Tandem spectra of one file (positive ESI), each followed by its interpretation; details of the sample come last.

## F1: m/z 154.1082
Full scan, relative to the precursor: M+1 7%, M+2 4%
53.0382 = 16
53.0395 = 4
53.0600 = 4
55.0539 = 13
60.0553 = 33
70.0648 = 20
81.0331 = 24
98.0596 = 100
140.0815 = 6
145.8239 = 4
The ion is C6H12N5+. A better scan would help confirm this. Observed at 6.9 min. Energy setting: 35.

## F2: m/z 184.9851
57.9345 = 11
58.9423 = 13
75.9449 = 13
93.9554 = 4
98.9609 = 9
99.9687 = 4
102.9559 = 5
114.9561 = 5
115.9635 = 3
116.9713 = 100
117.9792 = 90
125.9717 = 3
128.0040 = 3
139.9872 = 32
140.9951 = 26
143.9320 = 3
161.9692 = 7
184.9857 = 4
Likely inorganic or metal-containing ion. Observed at 6.9 min. Energy setting: 35.

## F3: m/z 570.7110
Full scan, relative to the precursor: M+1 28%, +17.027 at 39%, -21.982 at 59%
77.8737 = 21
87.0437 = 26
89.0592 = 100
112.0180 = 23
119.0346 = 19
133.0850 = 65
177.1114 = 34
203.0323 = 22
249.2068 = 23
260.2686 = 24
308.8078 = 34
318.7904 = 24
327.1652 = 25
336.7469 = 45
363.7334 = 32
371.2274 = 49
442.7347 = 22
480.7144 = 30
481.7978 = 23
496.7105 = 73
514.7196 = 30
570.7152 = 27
Likely inorganic or metal-containing ion. A better scan would help confirm this. Observed at 6.9 min. Energy setting: 35.

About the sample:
Source: Homo sapiens
MS platform: Obitrap ID-X Tribrid
Study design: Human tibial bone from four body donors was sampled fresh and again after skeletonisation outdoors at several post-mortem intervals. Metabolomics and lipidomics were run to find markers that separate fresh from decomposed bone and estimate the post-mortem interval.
Clinical group: deceased body donor
Method: HILIC, positive ESI, metabolomics
Decomposition stage: Fresh
Material: tibial bone
Time: 2-10 days (fresh, pre-placement)
Title: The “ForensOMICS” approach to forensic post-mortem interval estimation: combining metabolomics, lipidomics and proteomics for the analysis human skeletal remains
